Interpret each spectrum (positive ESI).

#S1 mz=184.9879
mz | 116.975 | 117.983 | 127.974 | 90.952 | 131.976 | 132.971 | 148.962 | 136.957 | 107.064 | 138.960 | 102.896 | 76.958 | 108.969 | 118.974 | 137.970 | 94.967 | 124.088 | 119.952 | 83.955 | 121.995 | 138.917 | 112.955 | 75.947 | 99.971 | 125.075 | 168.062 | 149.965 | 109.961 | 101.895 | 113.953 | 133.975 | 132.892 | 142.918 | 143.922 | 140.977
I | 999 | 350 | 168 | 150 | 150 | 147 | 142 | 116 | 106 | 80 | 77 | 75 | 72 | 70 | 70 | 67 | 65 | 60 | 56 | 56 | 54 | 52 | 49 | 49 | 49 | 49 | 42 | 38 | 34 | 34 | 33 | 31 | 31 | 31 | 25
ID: Reads as inorganic or metal-containing ion. A better scan would help confirm this. Estimated probability 0.77. Elutes at 6.4 min.

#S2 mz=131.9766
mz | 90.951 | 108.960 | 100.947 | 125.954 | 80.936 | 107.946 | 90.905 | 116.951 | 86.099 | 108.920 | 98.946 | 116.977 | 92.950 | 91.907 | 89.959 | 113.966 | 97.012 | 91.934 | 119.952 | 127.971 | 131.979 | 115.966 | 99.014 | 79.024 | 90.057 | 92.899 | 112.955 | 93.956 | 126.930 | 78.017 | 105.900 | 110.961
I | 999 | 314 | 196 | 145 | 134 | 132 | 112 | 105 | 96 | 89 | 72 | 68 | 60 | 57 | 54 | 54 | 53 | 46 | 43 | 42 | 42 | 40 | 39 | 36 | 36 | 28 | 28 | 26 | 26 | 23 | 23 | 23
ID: Reads as inorganic or metal-containing ion. Estimated probability 0.80. Elutes at 6.4 min.

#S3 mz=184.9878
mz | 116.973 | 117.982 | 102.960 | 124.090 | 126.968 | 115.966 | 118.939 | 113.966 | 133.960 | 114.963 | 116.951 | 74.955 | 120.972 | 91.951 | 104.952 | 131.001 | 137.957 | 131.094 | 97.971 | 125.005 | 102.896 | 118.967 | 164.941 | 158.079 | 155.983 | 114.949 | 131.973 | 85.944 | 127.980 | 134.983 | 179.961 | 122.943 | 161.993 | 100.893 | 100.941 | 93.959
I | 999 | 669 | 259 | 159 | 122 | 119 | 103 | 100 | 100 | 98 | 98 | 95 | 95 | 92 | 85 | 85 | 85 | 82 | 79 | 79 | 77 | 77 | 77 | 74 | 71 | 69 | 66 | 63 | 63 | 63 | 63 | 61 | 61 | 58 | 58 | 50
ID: Reads as inorganic or metal-containing ion. A better scan would help confirm this. Estimated probability 0.77. Elutes at 6.4 min.

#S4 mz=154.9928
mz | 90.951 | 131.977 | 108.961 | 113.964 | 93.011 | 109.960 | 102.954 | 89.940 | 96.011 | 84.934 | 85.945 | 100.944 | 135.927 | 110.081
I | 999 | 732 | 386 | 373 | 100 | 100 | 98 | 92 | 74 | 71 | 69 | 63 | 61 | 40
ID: Reads as inorganic or metal-containing ion. Estimated probability 0.80. Elutes at 6.5 min.

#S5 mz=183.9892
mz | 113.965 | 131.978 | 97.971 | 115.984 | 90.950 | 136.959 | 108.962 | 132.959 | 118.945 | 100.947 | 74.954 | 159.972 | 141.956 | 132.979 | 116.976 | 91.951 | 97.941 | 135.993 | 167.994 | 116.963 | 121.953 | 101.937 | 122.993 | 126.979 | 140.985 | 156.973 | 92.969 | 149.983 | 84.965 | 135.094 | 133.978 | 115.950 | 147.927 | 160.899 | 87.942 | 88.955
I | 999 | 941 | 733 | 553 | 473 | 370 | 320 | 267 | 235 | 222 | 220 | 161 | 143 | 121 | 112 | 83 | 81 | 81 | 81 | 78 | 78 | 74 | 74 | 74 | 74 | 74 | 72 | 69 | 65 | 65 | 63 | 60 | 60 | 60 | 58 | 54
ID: Reads as inorganic or metal-containing ion. Estimated probability 0.80. Elutes at 6.6 min.

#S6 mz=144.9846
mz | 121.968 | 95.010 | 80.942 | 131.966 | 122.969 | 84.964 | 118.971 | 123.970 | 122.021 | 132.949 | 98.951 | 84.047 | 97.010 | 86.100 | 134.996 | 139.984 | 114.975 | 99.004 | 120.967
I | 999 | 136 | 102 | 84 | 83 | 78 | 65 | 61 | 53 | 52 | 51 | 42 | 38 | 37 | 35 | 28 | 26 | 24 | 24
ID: Ion formula probably C5H2N2NaS+. A better scan would help confirm this. Much of the strong signal is not assigned to this ion. Elutes at 6.6 min.

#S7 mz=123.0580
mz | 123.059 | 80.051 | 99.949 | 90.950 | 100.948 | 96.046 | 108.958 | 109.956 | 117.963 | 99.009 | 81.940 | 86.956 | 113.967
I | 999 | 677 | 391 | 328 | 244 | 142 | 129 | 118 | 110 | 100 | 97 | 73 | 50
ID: No annotation. Elutes at 6.6 min.

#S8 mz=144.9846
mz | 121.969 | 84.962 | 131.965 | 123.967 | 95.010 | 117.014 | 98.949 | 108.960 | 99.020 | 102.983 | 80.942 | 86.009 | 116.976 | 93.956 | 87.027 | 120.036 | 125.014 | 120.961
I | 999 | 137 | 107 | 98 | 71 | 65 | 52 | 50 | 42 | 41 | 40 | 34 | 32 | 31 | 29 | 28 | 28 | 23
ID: Ion formula probably C5H2N2NaS+. A better scan would help confirm this. Much of the strong signal is not assigned to this ion. Elutes at 6.6 min.

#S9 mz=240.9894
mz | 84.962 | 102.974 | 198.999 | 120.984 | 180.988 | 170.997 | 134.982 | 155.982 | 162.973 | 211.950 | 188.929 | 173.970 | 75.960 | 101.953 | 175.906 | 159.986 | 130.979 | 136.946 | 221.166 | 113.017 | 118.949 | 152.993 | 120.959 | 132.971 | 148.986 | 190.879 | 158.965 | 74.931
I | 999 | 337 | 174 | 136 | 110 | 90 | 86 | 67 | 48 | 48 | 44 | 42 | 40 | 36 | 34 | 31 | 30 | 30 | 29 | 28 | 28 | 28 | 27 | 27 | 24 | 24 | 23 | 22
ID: Reads as inorganic or metal-containing ion. Estimated probability 0.80. Elutes at 6.7 min.

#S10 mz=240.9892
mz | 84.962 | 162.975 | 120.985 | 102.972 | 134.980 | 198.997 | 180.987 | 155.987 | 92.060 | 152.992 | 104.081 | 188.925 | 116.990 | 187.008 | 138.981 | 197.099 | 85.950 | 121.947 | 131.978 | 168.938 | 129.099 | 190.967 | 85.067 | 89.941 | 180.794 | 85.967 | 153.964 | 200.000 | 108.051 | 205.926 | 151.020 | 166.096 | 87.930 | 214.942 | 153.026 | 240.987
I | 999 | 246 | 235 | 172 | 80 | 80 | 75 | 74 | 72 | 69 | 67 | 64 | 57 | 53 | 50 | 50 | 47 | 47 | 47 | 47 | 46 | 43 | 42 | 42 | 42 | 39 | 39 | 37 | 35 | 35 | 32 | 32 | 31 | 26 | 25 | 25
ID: Reads as inorganic or metal-containing ion. A better scan would help confirm this. Estimated probability 0.78. Elutes at 6.7 min.

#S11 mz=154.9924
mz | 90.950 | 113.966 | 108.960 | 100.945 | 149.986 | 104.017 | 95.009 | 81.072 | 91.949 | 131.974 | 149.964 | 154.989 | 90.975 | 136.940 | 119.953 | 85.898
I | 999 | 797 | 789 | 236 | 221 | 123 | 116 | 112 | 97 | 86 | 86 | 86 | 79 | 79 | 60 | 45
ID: Reads as inorganic or metal-containing ion. Estimated probability 0.80. Elutes at 6.9 min.

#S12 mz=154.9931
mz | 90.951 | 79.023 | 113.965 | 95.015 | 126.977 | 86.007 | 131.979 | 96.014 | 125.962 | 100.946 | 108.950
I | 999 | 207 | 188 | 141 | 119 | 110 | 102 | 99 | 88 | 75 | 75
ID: Reads as inorganic or metal-containing ion. A better scan would help confirm this. Estimated probability 0.78. Elutes at 6.9 min.

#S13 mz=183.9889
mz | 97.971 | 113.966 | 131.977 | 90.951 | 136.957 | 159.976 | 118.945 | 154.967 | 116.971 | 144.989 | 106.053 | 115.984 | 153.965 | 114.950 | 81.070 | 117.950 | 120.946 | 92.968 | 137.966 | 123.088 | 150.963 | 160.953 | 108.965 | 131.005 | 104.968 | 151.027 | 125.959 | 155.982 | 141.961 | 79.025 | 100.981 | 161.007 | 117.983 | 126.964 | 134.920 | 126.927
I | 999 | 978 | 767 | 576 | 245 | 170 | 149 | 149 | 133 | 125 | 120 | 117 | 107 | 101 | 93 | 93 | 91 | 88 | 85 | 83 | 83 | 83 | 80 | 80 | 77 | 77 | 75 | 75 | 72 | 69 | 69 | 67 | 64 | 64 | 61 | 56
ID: Reads as inorganic or metal-containing ion. Estimated probability 0.80. Elutes at 6.9 min.

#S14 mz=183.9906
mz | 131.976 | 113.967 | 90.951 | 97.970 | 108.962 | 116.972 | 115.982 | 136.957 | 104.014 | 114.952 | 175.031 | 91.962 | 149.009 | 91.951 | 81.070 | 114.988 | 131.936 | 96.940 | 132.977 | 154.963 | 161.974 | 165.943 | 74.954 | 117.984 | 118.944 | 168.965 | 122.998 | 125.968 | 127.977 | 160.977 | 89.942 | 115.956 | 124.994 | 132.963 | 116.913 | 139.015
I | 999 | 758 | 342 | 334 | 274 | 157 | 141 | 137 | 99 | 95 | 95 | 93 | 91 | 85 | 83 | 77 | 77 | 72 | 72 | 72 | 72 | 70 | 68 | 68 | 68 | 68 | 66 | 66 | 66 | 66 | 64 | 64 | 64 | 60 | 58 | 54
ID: Reads as inorganic or metal-containing ion. Estimated probability 0.80. Elutes at 6.9 min.

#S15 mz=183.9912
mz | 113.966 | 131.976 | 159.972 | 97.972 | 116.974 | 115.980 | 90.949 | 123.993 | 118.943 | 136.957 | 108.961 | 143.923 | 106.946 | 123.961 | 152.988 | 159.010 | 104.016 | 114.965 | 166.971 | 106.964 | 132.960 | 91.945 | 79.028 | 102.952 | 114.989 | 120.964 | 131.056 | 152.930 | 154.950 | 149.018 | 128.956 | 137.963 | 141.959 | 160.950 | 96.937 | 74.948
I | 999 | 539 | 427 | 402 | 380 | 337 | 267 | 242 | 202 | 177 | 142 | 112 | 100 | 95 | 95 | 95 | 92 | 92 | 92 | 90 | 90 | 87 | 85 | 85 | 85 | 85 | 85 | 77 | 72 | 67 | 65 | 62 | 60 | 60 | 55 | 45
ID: Reads as inorganic or metal-containing ion. Estimated probability 0.80. Elutes at 6.9 min.

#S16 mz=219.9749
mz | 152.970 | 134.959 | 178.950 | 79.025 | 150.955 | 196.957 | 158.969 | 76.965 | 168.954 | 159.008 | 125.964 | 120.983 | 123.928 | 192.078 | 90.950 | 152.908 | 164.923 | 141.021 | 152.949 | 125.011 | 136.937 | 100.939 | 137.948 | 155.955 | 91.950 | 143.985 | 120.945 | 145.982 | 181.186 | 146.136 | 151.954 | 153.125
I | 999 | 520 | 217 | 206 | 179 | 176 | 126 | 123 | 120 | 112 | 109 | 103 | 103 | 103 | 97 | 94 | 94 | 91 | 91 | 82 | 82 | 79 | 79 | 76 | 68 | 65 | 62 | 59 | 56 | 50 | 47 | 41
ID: Tentative formulas, best first: C6H6NO4S2+, score 0.27. Elutes at 6.9 min.

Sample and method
MS platform: maXis
Sample metadata: run type: pooled QC; method: aqueous extract
Study: Molecular changes associated with cutaneous leishmaniasis
Keywords: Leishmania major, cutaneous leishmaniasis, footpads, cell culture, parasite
